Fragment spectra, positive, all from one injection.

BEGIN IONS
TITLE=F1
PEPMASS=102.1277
102.128 999 C6H16N+ precursor
58.065 358 C3H8N+ loss of C3H8
74.096 169 C4H12N+ loss of C2H4
59.060 117
46.065 105 C2H8N+ loss of C4H8
72.081 75 C4H10N+ loss of C2H6
58.043 26
57.971 19
47.069 16
47.061 10
END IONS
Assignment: Likely Triethylamine, CCN(CC)CC (C6H15N, [M+H]+). Likely class: Organonitrogen compounds. RT = 15.3 min.
Candidates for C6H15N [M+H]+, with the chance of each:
- Triethylamine, CCN(CC)CC (0.82)
- none of these (0.18)

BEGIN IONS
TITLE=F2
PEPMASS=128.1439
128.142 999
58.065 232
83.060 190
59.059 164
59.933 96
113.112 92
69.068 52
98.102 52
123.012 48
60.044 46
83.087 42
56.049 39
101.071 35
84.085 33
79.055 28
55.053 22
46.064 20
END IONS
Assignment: Neutral losses: C2H7N to 83.087. By mass alone: 58.065 C3H8N+, 56.049 C3H6N+. RT = 15.3 min

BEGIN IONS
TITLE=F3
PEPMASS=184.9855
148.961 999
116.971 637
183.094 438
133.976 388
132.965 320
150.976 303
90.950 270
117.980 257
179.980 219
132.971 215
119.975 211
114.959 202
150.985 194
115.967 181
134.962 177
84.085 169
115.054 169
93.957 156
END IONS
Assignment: Likely inorganic or metal-containing ion. RT = 15.3 min

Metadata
Organism: Dictyotales
Acquired on: UHPLC-ESI-MS qTof
Preparation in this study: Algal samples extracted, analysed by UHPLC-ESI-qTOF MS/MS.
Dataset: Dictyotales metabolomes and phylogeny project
Tags: Dictyotales, Biogeography, Chemotaxonomy, Phylogeny
